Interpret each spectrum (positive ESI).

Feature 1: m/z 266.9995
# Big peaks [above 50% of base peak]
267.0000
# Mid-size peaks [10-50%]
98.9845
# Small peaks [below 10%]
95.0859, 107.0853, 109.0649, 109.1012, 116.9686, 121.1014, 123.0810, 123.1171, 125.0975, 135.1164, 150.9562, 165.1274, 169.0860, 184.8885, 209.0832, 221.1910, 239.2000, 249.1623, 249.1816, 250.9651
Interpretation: No formula scored well. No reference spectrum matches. RT 1781 s.

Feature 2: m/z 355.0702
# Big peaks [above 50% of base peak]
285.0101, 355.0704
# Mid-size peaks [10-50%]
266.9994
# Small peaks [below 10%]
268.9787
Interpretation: Reads as siloxane background ion. RT 1750 s.

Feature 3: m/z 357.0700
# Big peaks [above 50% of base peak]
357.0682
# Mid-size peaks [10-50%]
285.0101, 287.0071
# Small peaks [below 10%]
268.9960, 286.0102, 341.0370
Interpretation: Ranked ion formulas (unconfirmed): C15H12F3N2O5+ (score 0.17, explains 71%). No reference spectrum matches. RT 1723 s.

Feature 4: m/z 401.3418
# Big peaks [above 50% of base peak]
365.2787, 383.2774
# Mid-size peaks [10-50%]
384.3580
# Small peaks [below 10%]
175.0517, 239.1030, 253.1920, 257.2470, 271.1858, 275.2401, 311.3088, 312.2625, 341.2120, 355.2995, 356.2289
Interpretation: The ion is C27H45O2+. A better scan would help confirm this. Much of the strong signal is not assigned to this ion. RT 1768 s.

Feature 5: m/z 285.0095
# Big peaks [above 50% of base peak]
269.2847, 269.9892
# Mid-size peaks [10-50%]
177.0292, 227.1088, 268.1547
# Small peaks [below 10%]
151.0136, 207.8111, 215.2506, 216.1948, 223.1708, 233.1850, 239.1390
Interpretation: Reads as inorganic or metal-containing ion. A better scan would help confirm this. RT 1733 s.

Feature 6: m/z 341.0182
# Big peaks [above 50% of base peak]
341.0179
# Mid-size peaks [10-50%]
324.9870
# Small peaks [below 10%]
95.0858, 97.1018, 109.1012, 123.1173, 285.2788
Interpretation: Low-mass fragments fit 95.0858 C7H11+. Ranked ion formulas (unconfirmed): C10H15O9P2+ (score 0.45, explains 65%). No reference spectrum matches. RT 1716 s.

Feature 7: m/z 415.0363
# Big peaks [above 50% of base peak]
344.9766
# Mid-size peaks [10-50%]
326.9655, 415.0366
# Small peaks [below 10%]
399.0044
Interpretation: Reads as inorganic or metal-containing ion. RT 1741 s.

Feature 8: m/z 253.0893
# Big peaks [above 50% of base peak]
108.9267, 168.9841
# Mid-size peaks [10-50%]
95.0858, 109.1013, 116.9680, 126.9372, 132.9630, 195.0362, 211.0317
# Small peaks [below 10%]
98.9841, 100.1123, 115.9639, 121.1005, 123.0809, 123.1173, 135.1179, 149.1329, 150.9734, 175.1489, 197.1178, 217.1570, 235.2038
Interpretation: Low-mass fragments fit 123.1173 C9H15+, 109.1013 C8H13+, 95.0858 C7H11+. No formula scored well. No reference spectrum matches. RT 1775 s.

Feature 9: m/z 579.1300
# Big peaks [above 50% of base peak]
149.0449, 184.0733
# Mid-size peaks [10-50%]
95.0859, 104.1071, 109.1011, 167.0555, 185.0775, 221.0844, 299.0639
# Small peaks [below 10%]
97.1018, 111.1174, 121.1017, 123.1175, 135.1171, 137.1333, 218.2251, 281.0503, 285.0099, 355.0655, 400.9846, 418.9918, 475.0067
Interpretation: Low-mass fragments fit 149.0449 C5H9O5+, 137.1333 C10H17+, 135.1171 C10H15+, 123.1175 C9H15+, 121.1017 C9H13+, 111.1174 C8H15+, 109.1011 C8H13+, 104.1071 C5H14NO+, 97.1018 C7H13+, 95.0859 C7H11+. Commonly read as 104.1071 (choline), though other structures fit. Ranked ion formulas (unconfirmed): C21H27N2O17+ (score 0.31, explains 93%). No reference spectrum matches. RT 1740 s.

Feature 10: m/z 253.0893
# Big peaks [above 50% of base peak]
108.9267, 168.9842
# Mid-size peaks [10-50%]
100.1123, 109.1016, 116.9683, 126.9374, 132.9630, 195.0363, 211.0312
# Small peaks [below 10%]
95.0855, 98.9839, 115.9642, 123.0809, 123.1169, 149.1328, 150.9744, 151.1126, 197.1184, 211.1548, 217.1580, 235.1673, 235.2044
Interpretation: Low-mass fragments fit 151.1126 C10H15O+, 149.1328 C11H17+, 109.1016 C8H13+, 95.0855 C7H11+. No formula scored well. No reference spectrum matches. RT 1690 s.

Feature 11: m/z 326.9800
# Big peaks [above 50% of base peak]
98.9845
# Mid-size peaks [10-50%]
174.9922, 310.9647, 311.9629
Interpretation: Reads as inorganic or metal-containing ion. RT 1743 s.

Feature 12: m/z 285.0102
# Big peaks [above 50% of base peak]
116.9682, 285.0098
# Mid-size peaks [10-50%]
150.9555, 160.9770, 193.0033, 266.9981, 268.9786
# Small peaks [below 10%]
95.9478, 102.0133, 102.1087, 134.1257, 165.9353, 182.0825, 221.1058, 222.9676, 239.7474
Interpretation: Reads as inorganic or metal-containing ion. RT 1744 s.

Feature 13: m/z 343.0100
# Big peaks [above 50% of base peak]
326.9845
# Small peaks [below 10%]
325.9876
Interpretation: Reads as inorganic or metal-containing ion. RT 1732 s.

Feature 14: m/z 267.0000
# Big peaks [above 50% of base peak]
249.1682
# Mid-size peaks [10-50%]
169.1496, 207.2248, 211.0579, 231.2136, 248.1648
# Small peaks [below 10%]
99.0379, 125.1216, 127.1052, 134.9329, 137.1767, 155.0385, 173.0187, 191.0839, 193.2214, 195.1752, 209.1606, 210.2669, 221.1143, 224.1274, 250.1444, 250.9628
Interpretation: Reads as inorganic or metal-containing ion. A better scan would help confirm this. RT 1711 s.

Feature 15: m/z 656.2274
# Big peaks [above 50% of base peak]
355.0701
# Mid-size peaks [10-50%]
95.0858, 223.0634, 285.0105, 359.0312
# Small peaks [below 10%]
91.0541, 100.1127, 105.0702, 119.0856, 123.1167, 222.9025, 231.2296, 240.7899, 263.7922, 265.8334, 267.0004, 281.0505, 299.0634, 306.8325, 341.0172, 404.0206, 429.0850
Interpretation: Reads as siloxane background ion. RT 1699 s.

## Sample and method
Organism: Mus musculus
Mass spectrometer: LTQ Orbitrap Velos
Time: 2 days
Material: lung
Method: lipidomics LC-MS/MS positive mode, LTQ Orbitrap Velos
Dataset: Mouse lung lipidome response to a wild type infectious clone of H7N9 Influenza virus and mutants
Keywords: omics, lipidomics, H7N9
MassIVE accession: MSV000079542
